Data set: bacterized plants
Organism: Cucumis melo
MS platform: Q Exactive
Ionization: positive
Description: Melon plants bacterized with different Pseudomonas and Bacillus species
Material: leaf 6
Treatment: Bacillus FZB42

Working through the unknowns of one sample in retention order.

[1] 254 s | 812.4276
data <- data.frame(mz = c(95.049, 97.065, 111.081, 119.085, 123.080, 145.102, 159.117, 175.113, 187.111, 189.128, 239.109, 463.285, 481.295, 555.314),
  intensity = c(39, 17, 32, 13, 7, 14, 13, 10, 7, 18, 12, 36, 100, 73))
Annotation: Fragments with one fitting formula: 111.081 C7H11O+, 97.065 C6H9O+, 95.049 C6H7O+. No formula scored well. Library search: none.

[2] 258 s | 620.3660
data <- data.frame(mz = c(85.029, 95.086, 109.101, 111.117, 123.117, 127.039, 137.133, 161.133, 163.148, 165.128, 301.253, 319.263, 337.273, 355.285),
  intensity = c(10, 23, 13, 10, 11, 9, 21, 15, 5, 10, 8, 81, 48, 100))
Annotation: Likely formula C30H50O12 ([M+NH4]+, ion C30H54NO12+). This ion alone may not settle the call. (p = 0.75)

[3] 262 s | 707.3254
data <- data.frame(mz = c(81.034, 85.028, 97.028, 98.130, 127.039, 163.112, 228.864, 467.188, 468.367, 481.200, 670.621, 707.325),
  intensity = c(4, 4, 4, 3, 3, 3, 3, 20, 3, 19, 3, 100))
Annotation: Best ion formula, uncertain: C34H52NaO14+. (p = 0.74)
